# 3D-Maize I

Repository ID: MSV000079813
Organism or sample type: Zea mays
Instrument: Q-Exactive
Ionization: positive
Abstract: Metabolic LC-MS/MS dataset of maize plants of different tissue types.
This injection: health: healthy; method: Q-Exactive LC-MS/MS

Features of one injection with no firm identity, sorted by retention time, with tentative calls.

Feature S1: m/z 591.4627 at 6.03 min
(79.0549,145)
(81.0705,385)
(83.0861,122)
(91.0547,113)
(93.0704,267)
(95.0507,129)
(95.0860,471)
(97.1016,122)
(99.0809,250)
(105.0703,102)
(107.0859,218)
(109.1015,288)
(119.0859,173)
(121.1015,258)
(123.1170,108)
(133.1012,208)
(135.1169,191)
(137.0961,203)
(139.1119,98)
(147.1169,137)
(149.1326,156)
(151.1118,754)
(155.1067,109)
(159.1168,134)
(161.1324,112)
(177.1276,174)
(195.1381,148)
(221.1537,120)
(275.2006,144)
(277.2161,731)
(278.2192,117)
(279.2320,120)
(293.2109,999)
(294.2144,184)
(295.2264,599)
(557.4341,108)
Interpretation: Best ion formula, uncertain: C36H63O6+. Estimated probability 0.56.
Ranked candidates for C36H62O6 [M+H]+: CCCCCC1OC1CC=CCCCCCCCC(=O)OOC(=O)CCCCCCCC=CCC1OC1CCCCC (in silico), p=6%; CCCCC=CCCC=CCCCCCCCC(=O)OOOOC(=O)CCCCCCCC=CCCC=CCCCC, p=5%; not listed, p=89%
Assigned peaks: 79.0549: C6H7+; 81.0705: C6H9+; 83.0861: C6H11+; 91.0547: C7H7+; 93.0704: C7H9+; 95.0860: C7H11+; 97.1016: C7H13+; 99.0809: C6H11O+; 105.0703: C8H9+; 107.0859: C8H11+; 109.1015: C8H13+; 119.0859: C9H11+; 133.1012: C10H13+; 135.1169: C10H15+; 137.0961: C9H13O+; 139.1119: C9H15O+; 147.1169: C11H15+; 149.1326: C11H17+; 151.1118: C10H15O+; 155.1067: C9H15O2+; 159.1168: C12H15+; 161.1324: C12H17+; 177.1276: C12H17O+; 195.1381: C12H19O2+; 221.1537: C14H21O2+; 275.2006: C18H27O2+; 277.2161: C18H29O2+; 279.2320: C18H31O2+; 293.2109: C18H29O3+; 295.2264: C18H31O3+

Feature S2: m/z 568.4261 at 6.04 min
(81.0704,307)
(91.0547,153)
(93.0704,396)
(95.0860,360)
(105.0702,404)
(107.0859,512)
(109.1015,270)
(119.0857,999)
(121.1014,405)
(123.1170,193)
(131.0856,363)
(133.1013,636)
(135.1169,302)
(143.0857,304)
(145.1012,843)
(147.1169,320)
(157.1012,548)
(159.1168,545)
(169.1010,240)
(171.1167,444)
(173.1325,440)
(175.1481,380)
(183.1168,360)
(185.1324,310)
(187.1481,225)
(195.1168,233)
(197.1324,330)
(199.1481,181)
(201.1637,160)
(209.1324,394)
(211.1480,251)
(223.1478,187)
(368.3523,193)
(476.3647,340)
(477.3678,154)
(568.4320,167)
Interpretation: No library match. Candidate ion formulas, none certain: C38H54N3O+ (score 0.36, explains 100%). Small ions: 173.1325 C13H17+, 171.1167 C13H15+, 169.1010 C13H13+, 159.1168 C12H15+, 157.1012 C12H13+, 147.1169 C11H15+, 145.1012 C11H13+, 143.0857 C11H11+, 135.1169 C10H15+, 133.1013 C10H13+, 131.0856 C10H11+, 119.0857 C9H11+, 109.1015 C8H13+, 107.0859 C8H11+, 105.0702 C8H9+, 95.0860 C7H11+, 93.0704 C7H9+, 91.0547 C7H7+, 81.0704 C6H9+. Possible markers: 91.0547 (benzyl or tropylium).

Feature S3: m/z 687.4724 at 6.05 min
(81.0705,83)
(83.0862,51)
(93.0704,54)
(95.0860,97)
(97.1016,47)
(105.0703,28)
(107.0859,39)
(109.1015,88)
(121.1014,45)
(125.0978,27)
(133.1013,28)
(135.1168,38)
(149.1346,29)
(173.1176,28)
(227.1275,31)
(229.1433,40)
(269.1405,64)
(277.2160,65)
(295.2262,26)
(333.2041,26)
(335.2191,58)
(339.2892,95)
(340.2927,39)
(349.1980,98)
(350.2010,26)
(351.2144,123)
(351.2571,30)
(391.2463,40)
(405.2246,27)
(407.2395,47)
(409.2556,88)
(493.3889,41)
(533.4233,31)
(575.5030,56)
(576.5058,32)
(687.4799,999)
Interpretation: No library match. No formula scored well. Small ions: 173.1176 C9H17O3+, 135.1168 C10H15+, 133.1013 C10H13+, 109.1015 C8H13+, 107.0859 C8H11+, 105.0703 C8H9+, 97.1016 C7H13+, 95.0860 C7H11+, 93.0704 C7H9+, 83.0862 C6H11+, 81.0705 C6H9+.

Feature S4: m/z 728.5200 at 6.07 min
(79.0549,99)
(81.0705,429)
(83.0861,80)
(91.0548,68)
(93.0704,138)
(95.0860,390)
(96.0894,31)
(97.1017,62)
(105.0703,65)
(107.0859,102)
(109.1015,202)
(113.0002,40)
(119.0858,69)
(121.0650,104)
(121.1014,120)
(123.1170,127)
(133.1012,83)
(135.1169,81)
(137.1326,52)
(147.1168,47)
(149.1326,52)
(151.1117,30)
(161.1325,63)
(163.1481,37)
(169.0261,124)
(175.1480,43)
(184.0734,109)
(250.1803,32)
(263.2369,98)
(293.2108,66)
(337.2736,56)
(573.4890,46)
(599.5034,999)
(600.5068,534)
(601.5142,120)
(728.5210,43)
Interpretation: Likely CCCCCC=CCC=CCCCCCCCC(=O)OCC(COP(=O)(O)OC)OC(=O)CCCCCCCC=CCC=CCCCCC or a close isomer (C40H71O8P, [M+NH4]+). Estimated probability 0.72.
Ranked candidates for C40H71O8P [M+NH4]+: CCCCCC=CCC=CCCCCCCCC(=O)OCC(COP(=O)(O)OC)OC(=O)CCCCCCCC=CCC=CCCCCC, p=72%; CCC=CCC=CCC=CCCCCCCCCCC(=O)OC(COC(=O)CCCCCCCC=CCCCCCC)COP(=O)(O)OC, p=3%; not listed, p=25%
Assigned peaks: 79.0549: C6H7+; 81.0705: C6H9+; 83.0861: C6H11+; 91.0548: C7H7+; 93.0704: C7H9+; 95.0860: C7H11+; 97.1017: C7H13+; 105.0703: C8H9+; 107.0859: C8H11+; 109.1015: C8H13+; 113.0002: CH6O4P+; 119.0858: C9H11+; 121.0650: C8H9O+; 133.1012: C10H13+; 135.1169: C10H15+; 137.1326: C10H17+; 147.1168: C11H15+; 149.1326: C11H17+; 161.1325: C12H17+; 169.0261: C4H10O5P+; 175.1480: C13H19+; 184.0734: C5H15NO4P+; 263.2369: C18H31O+; 293.2108: C18H29O3+; 337.2736: C21H37O3+; 573.4890: C37H65O4+ loss of C3H10NO4P; 599.5034: C39H67O4+ loss of CH8NO4P; 728.5210: C40H75NO8P+ precursor

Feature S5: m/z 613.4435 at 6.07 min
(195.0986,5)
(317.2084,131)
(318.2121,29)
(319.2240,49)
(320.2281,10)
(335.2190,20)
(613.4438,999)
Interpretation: Ion C36H62NaO6+, likely [M+Na]+ of C36H62O6; structure open. Estimated probability 0.73.
Assigned peaks: 317.2084: C18H30NaO3+; 319.2240: C18H32NaO3+; 335.2190: C18H32NaO4+; 613.4438: C36H62NaO6+ precursor

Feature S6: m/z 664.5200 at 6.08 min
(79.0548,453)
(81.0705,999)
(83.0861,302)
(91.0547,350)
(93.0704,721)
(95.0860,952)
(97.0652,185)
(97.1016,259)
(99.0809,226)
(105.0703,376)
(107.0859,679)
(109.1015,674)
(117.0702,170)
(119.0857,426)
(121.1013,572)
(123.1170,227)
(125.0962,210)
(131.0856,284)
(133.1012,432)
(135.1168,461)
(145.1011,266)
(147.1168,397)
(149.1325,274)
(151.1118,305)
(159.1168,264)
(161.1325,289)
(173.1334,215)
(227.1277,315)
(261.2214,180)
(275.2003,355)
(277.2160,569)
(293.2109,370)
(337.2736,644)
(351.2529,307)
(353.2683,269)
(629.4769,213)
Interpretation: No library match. No formula scored well. Small ions: 173.1334 C13H17+, 161.1325 C12H17+, 159.1168 C12H15+, 149.1325 C11H17+, 147.1168 C11H15+, 145.1011 C11H13+, 135.1168 C10H15+, 133.1012 C10H13+, 131.0856 C10H11+, 125.0962 C8H13O+, 119.0857 C9H11+, 117.0702 C9H9+, 109.1015 C8H13+, 107.0859 C8H11+, 105.0703 C8H9+, 99.0809 C6H11O+, 97.1016 C7H13+, 97.0652 C6H9O+, 95.0860 C7H11+, 93.0704 C7H9+, 91.0547 C7H7+, 83.0861 C6H11+, 81.0705 C6H9+, 79.0548 C6H7+. Possible markers: 91.0547 (benzyl or tropylium).

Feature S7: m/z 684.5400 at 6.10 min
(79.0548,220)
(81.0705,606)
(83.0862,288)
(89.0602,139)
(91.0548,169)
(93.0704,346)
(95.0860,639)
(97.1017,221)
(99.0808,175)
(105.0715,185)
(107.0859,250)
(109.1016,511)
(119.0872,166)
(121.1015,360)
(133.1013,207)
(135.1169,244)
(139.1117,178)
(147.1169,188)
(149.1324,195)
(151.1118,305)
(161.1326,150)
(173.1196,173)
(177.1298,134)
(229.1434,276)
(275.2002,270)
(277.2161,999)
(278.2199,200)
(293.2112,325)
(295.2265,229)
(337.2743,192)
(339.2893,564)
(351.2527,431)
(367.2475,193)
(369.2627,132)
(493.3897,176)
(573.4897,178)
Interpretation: Best ion formula, uncertain: C39H74NO8+. Estimated probability 0.53.
Assigned peaks: 79.0548: C6H7+; 81.0705: C6H9+; 83.0862: C6H11+; 91.0548: C7H7+; 93.0704: C7H9+; 95.0860: C7H11+; 97.1017: C7H13+; 99.0808: C6H11O+; 107.0859: C8H11+; 109.1016: C8H13+; 133.1013: C10H13+; 135.1169: C10H15+; 139.1117: C9H15O+; 147.1169: C11H15+; 149.1324: C11H17+; 151.1118: C10H15O+; 161.1326: C12H17+; 173.1196: C12H15N+•; 229.1434: C12H21O4+; 275.2002: C18H27O2+; 277.2161: C18H29O2+; 293.2112: C18H29O3+; 295.2265: C18H31O3+; 337.2743: C21H37O3+; 339.2893: C21H39O3+; 351.2527: C21H35O4+; 367.2475: C21H35O5+; 493.3897: C30H53O5+ loss of C9H21NO3; 573.4897: C37H65O4+ loss of C2H9NO4

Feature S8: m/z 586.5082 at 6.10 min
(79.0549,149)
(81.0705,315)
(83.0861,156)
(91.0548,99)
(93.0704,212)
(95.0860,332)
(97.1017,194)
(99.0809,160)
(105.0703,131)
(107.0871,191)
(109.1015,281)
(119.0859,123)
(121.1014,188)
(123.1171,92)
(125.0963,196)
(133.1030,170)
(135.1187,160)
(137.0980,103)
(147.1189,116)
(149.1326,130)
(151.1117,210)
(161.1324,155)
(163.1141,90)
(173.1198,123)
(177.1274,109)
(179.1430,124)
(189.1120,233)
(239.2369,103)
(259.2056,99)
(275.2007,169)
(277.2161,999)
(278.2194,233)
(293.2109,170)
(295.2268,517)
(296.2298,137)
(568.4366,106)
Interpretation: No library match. No formula scored well. Small ions: 161.1324 C12H17+, 149.1326 C11H17+, 125.0963 C8H13O+, 119.0859 C9H11+, 109.1015 C8H13+, 105.0703 C8H9+, 99.0809 C6H11O+, 97.1017 C7H13+, 95.0860 C7H11+, 93.0704 C7H9+, 91.0548 C7H7+, 83.0861 C6H11+, 81.0705 C6H9+, 79.0549 C6H7+.

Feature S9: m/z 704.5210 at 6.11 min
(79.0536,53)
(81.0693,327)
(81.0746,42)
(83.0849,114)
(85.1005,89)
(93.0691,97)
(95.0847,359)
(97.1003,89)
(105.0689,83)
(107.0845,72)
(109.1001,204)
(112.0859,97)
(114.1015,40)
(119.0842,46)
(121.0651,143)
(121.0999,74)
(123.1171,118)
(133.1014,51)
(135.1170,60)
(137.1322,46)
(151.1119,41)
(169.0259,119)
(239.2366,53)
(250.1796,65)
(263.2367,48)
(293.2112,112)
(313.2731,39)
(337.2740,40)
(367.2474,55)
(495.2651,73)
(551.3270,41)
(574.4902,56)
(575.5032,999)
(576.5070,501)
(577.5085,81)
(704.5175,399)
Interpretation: Tentatively CCCCC=CCC=CCCCCCCCC(=O)OC(COC(=O)CCCCCCCCCCCCCCCC)COP(=O)(O)OC or a related isomer (C38H71O8P, [M+NH4]+). This scan alone may not settle the call. Estimated probability 0.52.
Ranked candidates for C38H71O8P [M+NH4]+: CCCCCC=CCC=CCCCCCCCC(=O)OC(COC(=O)CCCCCCCCCCCCCCC)COP(=O)(O)OC, p=27%; CCCCC=CCC=CCCCCCCCC(=O)OC(COC(=O)CCCCCCCCCCCCCCCC)COP(=O)(O)OC, p=4%; not listed, p=69%
Assigned peaks: 79.0536: C6H7+; 81.0693: C6H9+; 83.0849: C6H11+; 85.1005: C6H13+; 93.0691: C7H9+; 121.0651: C8H9O+; 133.1014: C10H13+; 135.1170: C10H15+; 137.1322: C10H17+; 151.1119: C10H15O+; 169.0259: C4H10O5P+; 239.2366: C16H31O+; 263.2367: C18H31O+; 293.2112: C18H29O3+; 367.2474: C21H35O5+; 575.5032: C37H67O4+ loss of CH8NO4P; 704.5175: C38H75NO8P+ precursor

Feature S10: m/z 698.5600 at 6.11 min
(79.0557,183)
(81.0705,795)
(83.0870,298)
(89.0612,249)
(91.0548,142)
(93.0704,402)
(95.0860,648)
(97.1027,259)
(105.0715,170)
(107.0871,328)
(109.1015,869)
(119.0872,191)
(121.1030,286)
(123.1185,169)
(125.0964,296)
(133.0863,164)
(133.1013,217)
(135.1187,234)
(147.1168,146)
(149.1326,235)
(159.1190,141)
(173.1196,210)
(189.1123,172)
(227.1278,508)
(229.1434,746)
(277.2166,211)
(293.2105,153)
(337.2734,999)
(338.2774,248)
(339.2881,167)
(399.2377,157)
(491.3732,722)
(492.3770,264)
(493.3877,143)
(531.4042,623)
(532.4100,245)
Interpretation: Best ion formula, uncertain: C40H76NO8+. Estimated probability 0.77.
Assigned peaks: 81.0705: C6H9+; 91.0548: C7H7+; 93.0704: C7H9+; 95.0860: C7H11+; 109.1015: C8H13+; 125.0964: C8H13O+; 133.1013: C10H13+; 147.1168: C11H15+; 149.1326: C11H17+; 173.1196: C12H15N+•; 189.1123: C9H17O4+; 227.1278: C12H19O4+; 229.1434: C12H21O4+; 277.2166: C18H29O2+; 337.2734: C21H37O3+; 399.2377: C21H35O7+

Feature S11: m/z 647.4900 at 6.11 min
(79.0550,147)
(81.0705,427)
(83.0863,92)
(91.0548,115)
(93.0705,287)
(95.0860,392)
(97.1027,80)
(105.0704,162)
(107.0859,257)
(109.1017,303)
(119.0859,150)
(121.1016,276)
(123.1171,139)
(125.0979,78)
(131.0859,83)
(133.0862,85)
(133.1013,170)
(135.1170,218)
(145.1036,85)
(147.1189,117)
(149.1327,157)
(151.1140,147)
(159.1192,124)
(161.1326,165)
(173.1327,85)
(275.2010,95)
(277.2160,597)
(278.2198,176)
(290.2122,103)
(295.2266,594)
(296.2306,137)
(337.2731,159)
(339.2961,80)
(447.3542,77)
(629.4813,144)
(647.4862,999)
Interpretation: Best ion formula, uncertain: C39H67O7+. Estimated probability 0.76.
Assigned peaks: 79.0550: C6H7+; 81.0705: C6H9+; 83.0863: C6H11+; 91.0548: C7H7+; 93.0705: C7H9+; 95.0860: C7H11+; 105.0704: C8H9+; 107.0859: C8H11+; 109.1017: C8H13+; 119.0859: C9H11+; 131.0859: C10H11+; 133.1013: C10H13+; 135.1170: C10H15+; 149.1327: C11H17+; 161.1326: C12H17+; 173.1327: C13H17+; 275.2010: C18H27O2+; 277.2160: C18H29O2+; 295.2266: C18H31O3+; 337.2731: C21H37O3+; 629.4813: C39H65O6+ loss of H2O; 647.4862: C39H67O7+ precursor

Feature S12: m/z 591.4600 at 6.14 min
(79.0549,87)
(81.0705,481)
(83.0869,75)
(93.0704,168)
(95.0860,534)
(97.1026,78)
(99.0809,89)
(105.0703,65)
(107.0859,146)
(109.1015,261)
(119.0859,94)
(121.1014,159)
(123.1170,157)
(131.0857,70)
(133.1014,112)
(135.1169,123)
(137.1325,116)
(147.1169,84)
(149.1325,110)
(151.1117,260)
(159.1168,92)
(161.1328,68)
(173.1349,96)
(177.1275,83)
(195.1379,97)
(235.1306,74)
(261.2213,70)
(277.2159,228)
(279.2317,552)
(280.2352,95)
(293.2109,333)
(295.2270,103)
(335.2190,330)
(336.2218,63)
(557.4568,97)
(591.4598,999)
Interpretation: Best ion formula, uncertain: C34H64NaO6+. Estimated probability 0.56.
Assigned peaks: 79.0549: C6H7+; 81.0705: C6H9+; 93.0704: C7H9+; 95.0860: C7H11+; 99.0809: C6H11O+; 105.0703: C8H9+; 107.0859: C8H11+; 109.1015: C8H13+; 119.0859: C9H11+; 131.0857: C10H11+; 133.1014: C10H13+; 135.1169: C10H15+; 137.1325: C10H17+; 147.1169: C11H15+; 149.1325: C11H17+; 151.1117: C10H15O+; 159.1168: C12H15+; 161.1328: C12H17+; 177.1275: C12H17O+; 195.1379: C12H19O2+; 235.1306: C12H20NaO3+; 261.2213: C18H29O+; 277.2159: C18H29O2+; 279.2317: C18H31O2+; 293.2109: C18H29O3+; 295.2270: C18H31O3+; 335.2190: C18H32NaO4+; 591.4598: C34H64NaO6+ precursor

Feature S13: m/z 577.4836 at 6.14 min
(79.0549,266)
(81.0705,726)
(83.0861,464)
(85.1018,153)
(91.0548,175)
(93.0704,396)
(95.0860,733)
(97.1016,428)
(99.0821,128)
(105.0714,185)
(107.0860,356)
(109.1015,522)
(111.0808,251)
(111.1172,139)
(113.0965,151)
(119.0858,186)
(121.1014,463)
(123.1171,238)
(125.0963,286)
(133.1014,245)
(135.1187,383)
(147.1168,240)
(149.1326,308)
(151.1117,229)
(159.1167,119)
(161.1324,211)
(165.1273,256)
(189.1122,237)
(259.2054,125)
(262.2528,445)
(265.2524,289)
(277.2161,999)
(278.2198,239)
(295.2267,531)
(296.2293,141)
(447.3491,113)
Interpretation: Best ion formula, uncertain: C36H65O5+. This scan alone may not settle the call. Estimated probability 0.83.
Assigned peaks: 79.0549: C6H7+; 81.0705: C6H9+; 83.0861: C6H11+; 85.1018: C6H13+; 91.0548: C7H7+; 93.0704: C7H9+; 95.0860: C7H11+; 97.1016: C7H13+; 107.0860: C8H11+; 109.1015: C8H13+; 111.0808: C7H11O+; 111.1172: C8H15+; 113.0965: C7H13O+; 119.0858: C9H11+; 125.0963: C8H13O+; 133.1014: C10H13+; 147.1168: C11H15+; 149.1326: C11H17+; 151.1117: C10H15O+; 159.1167: C12H15+; 161.1324: C12H17+; 165.1273: C11H17O+; 189.1122: C9H17O4+; 259.2054: C18H27O+; 265.2524: C18H33O+; 277.2161: C18H29O2+; 295.2267: C18H31O3+; 447.3491: C28H47O4+ loss of C8H18O

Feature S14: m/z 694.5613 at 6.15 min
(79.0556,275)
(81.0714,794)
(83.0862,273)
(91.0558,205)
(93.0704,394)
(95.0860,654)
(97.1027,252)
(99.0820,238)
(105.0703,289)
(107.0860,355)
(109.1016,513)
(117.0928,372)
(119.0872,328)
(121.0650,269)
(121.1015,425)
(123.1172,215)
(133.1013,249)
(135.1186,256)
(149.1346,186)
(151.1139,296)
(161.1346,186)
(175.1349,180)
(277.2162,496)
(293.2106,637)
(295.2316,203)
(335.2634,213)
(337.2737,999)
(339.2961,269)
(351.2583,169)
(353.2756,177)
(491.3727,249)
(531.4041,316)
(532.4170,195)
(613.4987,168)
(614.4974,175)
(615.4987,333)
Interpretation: Best ion formula, uncertain: C41H76NO7+. Estimated probability 0.58.
Assigned peaks: 83.0862: C6H11+; 93.0704: C7H9+; 95.0860: C7H11+; 105.0703: C8H9+; 107.0860: C8H11+; 109.1016: C8H13+; 121.0650: C8H9O+; 133.1013: C10H13+; 277.2162: C18H29O2+; 293.2106: C18H29O3+; 337.2737: C21H37O3+; 491.3727: C30H51O5+; 615.4987: C39H67O5+ loss of C2H9NO2

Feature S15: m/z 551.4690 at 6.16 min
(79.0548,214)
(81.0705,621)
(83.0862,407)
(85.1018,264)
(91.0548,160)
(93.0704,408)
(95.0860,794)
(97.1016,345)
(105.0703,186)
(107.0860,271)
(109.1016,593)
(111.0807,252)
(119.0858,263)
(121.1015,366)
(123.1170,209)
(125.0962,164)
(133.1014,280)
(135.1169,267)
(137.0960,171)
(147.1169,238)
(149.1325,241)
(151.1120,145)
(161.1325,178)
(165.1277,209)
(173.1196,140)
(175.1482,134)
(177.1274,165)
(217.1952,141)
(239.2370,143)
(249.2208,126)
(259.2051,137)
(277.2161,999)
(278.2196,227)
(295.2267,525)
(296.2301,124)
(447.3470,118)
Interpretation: Best ion formula, uncertain: C34H63O5+. Estimated probability 0.68.
Assigned peaks: 79.0548: C6H7+; 81.0705: C6H9+; 83.0862: C6H11+; 85.1018: C6H13+; 91.0548: C7H7+; 93.0704: C7H9+; 95.0860: C7H11+; 97.1016: C7H13+; 105.0703: C8H9+; 107.0860: C8H11+; 109.1016: C8H13+; 111.0807: C7H11O+; 119.0858: C9H11+; 125.0962: C8H13O+; 133.1014: C10H13+; 135.1169: C10H15+; 137.0960: C9H13O+; 147.1169: C11H15+; 149.1325: C11H17+; 151.1120: C10H15O+; 161.1325: C12H17+; 165.1277: C11H17O+; 175.1482: C13H19+; 177.1274: C12H17O+; 217.1952: C16H25+; 239.2370: C16H31O+; 249.2208: C17H29O+; 277.2161: C18H29O2+; 295.2267: C18H31O3+

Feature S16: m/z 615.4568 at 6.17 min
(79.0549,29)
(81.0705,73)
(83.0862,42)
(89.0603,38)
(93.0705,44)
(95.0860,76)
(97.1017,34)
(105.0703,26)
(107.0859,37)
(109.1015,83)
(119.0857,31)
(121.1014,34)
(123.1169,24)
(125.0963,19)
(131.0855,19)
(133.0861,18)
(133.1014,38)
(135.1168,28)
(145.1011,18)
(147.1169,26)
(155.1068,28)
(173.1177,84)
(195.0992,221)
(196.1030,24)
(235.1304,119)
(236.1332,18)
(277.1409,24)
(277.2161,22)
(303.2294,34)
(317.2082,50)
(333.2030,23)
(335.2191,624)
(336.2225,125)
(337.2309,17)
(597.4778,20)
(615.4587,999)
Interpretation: Ion C36H64NaO6+, likely [M+Na]+ of C36H64O6; structure open. Likely class: Fatty Acyls. Estimated probability 0.88.
Assigned peaks: 79.0549: C6H7+; 81.0705: C6H9+; 83.0862: C6H11+; 93.0705: C7H9+; 95.0860: C7H11+; 97.1017: C7H13+; 105.0703: C8H9+; 107.0859: C8H11+; 109.1015: C8H13+; 119.0857: C9H11+; 133.1014: C10H13+; 135.1168: C10H15+; 147.1169: C11H15+; 155.1068: C9H15O2+; 173.1177: C9H17O3+; 195.0992: C9H16NaO3+; 235.1304: C12H20NaO3+; 303.2294: C18H32NaO2+; 317.2082: C18H30NaO3+; 335.2191: C18H32NaO4+; 615.4587: C36H64NaO6+ precursor
